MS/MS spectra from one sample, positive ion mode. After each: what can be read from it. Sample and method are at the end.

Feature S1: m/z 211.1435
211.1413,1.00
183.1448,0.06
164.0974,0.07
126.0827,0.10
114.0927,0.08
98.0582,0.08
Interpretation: Tentative composition C11H19N2O2+. It comes off at 517 s.

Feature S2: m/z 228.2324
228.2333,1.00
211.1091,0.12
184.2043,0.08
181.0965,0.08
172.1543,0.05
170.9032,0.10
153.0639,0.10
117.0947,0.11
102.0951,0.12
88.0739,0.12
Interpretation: Tentative composition C14H30NO+. It comes off at 383 s.

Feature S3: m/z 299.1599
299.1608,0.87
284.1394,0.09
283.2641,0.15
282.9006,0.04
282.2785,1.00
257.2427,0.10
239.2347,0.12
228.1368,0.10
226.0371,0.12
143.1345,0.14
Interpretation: Composition C17H24NaO3+; not identified further. Another ion of the same compound would help confirm this. Much of the strong signal is not assigned to this ion. It comes off at 346 s.

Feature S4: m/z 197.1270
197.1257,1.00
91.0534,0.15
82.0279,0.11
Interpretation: C10H17N2O2+; most likely C10H16N2O2 as [M+H]+. No structure assigned. This scan alone may not settle the call. It comes off at 387 s.
Peak formulas, by exact mass: 91.0534 C7H7+ | 82.0279 C4H4NO+

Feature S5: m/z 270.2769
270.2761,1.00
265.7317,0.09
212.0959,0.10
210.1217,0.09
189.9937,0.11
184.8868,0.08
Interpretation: Tentative composition C17H36NO+. This scan alone may not settle the call. It comes off at 502 s.

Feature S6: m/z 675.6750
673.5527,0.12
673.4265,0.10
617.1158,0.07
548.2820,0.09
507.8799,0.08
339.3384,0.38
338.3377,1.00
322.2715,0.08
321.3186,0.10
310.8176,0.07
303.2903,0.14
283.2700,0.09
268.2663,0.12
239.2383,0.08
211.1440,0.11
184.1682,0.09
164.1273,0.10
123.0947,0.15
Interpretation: Composition C44H87N2O2+; not identified further. This scan alone may not settle the call. It comes off at 507 s.
Peak formulas, by exact mass: 338.3377 C22H44NO+ | 322.2715 C20H36NO2+ | 268.2663 C17H34NO+ | 239.2383 C16H31O+ | 211.1440 C11H19N2O2+ | 184.1682 C11H22NO+

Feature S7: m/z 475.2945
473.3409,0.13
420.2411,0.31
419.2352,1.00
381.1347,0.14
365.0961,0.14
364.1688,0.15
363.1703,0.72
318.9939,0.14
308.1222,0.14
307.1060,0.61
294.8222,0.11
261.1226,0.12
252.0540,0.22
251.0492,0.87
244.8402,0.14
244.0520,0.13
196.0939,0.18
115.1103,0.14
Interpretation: Tentatively bis(2,4-ditert-butylphenyl) hydrogen phosphate, CC(C)(C)c1ccc(OP(=O)(O)Oc2ccc(C(C)(C)C)cc2C(C)(C)C)c(C(C)(C)C)c1 (C28H43O4P, [M+H]+). It comes off at 431 s.

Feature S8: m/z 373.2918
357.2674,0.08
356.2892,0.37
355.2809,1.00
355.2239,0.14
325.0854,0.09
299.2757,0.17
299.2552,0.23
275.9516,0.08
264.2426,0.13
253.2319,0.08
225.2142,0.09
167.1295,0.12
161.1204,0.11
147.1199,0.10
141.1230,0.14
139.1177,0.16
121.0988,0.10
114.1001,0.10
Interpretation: Tentative composition C21H41O5+. This scan alone may not settle the call. It comes off at 372 s.
Peak formulas, by exact mass: 355.2809 C21H39O4+ | 299.2552 C18H35O3+

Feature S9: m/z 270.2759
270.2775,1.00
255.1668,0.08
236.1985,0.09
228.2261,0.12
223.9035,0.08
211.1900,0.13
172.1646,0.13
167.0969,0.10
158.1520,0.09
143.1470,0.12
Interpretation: Tentative composition C17H36NO+. This scan alone may not settle the call. It comes off at 441 s.

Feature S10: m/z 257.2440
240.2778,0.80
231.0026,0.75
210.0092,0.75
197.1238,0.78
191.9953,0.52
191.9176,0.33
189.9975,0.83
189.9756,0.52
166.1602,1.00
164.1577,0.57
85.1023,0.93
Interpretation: Tentative composition C16H33O2+. This scan alone may not settle the call. It comes off at 434 s.

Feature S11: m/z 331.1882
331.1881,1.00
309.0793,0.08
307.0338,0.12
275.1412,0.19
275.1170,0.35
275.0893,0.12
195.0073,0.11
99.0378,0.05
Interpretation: Tentative composition C20H27O4+. This scan alone may not settle the call. It comes off at 379 s.

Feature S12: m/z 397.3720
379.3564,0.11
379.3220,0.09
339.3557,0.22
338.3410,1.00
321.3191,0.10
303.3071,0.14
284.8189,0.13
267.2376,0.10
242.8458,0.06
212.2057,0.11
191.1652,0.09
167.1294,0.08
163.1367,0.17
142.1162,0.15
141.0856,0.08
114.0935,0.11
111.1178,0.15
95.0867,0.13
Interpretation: Fragments with one fitting formula: 111.1178 C8H15+, 95.0867 C7H11+. It comes off at 507 s.

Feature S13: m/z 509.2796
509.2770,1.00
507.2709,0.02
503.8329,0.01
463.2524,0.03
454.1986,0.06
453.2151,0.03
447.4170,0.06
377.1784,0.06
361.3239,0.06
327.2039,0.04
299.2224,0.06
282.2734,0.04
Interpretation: Tentative composition C29H43NaO4P+. Another ion of the same compound would help confirm this. It comes off at 414 s.

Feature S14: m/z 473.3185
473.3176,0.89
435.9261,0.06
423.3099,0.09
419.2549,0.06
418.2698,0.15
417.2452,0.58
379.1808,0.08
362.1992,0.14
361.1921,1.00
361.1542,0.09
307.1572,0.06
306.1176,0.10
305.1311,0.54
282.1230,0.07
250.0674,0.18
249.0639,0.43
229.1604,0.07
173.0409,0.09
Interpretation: C29H46O3P+; most likely C29H45O3P as [M+H]+. No structure assigned. Likely class: Benzene and substituted derivatives. This scan alone may not settle the call. It comes off at 508 s.
Peak formulas, by exact mass: 473.3176 C29H46O3P+ (precursor) | 361.1921 C21H30O3P+ | 305.1311 C17H22O3P+
Ranked candidates for C29H45O3P [M+H]+: CC(C)(C)c1ccc(OP(C)(=O)Oc2ccc(C(C)(C)C)cc2C(C)(C)C)c(C(C)(C)C)c1, p=0.20 | bis(2,4-ditert-butylphenyl) methyl phosphite, COP(Oc1ccc(C(C)(C)C)cc1C(C)(C)C)Oc1ccc(C(C)(C)C)cc1C(C)(C)C, p=0.11 | Cc1cc(C(C)(C)C)c(OP(O)Oc2ccc(C(C)(C)C)cc2C(C)(C)C)c(C(C)(C)C)c1, p=0.09 | other, p=0.60

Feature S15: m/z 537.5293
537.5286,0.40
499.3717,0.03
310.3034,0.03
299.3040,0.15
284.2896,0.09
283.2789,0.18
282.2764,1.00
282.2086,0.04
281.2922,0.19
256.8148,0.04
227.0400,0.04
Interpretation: Tentatively N-[2-(hexadecanoylamino)ethyl]hexadecanamide, CCCCCCCCCCCCCCCC(=O)NCCNC(=O)CCCCCCCCCCCCCCC or a related isomer (C34H68N2O2, [M+H]+). Likely class: Fatty Acyls. This scan alone may not settle the call. It comes off at 505 s.
Peak formulas, by exact mass: 537.5286 C34H69N2O2+ (precursor) | 299.3040 C18H39N2O+ | 282.2764 C18H36NO+ | 281.2922 C18H37N2+
Ranked candidates for C34H68N2O2 [M+H]+: N-[2-(hexadecanoylamino)ethyl]hexadecanamide, CCCCCCCCCCCCCCCC(=O)NCCNC(=O)CCCCCCCCCCCCCCC, p=0.63 | other, p=0.37

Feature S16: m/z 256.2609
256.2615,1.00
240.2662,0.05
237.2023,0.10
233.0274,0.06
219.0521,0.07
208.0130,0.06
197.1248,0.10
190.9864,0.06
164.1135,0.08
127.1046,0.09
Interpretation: Tentative composition C16H34NO+. This scan alone may not settle the call. It comes off at 428 s.

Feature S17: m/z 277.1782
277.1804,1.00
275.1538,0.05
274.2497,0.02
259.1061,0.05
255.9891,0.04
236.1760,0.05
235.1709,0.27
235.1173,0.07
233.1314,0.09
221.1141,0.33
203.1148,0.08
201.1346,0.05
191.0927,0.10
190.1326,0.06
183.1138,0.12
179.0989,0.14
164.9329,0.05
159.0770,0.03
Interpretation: Tentative composition C17H25O3+. This scan alone may not settle the call. It comes off at 367 s.

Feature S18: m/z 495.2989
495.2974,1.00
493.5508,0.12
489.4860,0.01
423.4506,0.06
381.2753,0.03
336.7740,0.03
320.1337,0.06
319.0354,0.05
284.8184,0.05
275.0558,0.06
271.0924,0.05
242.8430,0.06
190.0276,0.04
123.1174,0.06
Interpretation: Composition C29H45NaO3P+; not identified further. Another ion of the same compound would help confirm this. It comes off at 508 s.

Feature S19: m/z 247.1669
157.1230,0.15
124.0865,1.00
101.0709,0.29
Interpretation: Tentative composition C12H19N6+. This scan alone may not settle the call. It comes off at 436 s.
Peak formulas, by exact mass: 124.0865 C6H10N3+

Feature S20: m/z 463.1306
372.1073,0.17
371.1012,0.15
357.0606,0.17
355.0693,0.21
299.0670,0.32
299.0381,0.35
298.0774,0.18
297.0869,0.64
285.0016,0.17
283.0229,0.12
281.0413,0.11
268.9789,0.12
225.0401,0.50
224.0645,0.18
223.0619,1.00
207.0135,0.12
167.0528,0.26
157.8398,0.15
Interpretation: Tentative composition C23H22F3N2O3S+. This scan alone may not settle the call. It comes off at 424 s.
Peak formulas, by exact mass: 372.1073 C20H19FNO3S+

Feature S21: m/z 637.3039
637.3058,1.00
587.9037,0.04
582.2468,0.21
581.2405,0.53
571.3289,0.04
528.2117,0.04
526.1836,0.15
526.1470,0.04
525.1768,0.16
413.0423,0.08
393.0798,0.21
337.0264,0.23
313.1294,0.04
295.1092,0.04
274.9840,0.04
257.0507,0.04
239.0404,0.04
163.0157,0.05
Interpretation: Tentative composition C33H51O8P2+. It comes off at 452 s.
Peak formulas, by exact mass: 637.3058 C33H51O8P2+ (precursor) | 581.2405 C29H43O8P2+ | 525.1768 C25H35O8P2+
Ranked candidates for C33H50O8P2 [M+H]+: CC(C)(C)c1ccc(OP2(=O)OCC3(CO2)COP(=O)(Oc2ccc(C(C)(C)C)cc2C(C)(C)C)OC3)c(C(C)(C)C)c1, p=0.47 | other, p=0.53

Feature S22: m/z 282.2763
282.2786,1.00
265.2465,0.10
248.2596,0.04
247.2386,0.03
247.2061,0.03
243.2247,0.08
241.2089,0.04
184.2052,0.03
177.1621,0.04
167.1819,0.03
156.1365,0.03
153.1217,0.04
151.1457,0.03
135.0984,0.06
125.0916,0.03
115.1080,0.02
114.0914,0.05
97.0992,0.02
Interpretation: Composition C18H36NO+; not identified further. This scan alone may not settle the call. It comes off at 436 s.

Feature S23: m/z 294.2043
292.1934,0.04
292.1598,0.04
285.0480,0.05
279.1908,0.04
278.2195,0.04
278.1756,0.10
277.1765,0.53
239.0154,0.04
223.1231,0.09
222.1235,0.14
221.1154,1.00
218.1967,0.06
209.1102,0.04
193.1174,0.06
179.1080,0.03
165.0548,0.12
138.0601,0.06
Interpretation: C17H28NO3+; most likely C17H24O3 as [M+NH4]+. No structure assigned. It comes off at 344 s.
Peak formulas, by exact mass: 278.1756 C16H24NO3+ | 277.1765 C17H25O3+ | 221.1154 C13H17O3+ | 165.0548 C9H9O3+
Ranked candidates for C17H24O3 [M+NH4]+: 3,5-Di-tert-butyl-4-hydroxycinnamic acid, (E)-, CC(C)(C)c1cc(C=CC(=O)O)cc(C(C)(C)C)c1O, p=0.12 | other, p=0.88

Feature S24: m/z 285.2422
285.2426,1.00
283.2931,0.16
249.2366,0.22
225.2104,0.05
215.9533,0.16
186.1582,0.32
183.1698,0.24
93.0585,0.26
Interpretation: Tentative composition C17H33O3+. This scan alone may not settle the call. It comes off at 371 s.

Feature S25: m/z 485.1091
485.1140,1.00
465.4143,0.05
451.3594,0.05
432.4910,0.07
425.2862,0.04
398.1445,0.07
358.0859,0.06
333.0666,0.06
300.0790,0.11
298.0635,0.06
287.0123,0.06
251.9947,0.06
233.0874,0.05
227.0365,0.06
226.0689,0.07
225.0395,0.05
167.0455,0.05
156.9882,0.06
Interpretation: Tentative composition C23H21F3N2NaO3S+. Another ion of the same compound would help confirm this. It comes off at 424 s.

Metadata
Organism: Staphylococcus hominis
Mass spectrometer: maXis
Preparation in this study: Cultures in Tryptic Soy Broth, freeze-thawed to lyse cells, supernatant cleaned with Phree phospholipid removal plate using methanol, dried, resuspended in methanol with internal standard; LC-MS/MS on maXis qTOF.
Extract: methanol
Medium: Tryptic Soy Broth
Material: bacterial culture supernatant extract
Setting: healthy human skin isolate
Dataset: Staphylococcus healthy skin isolates
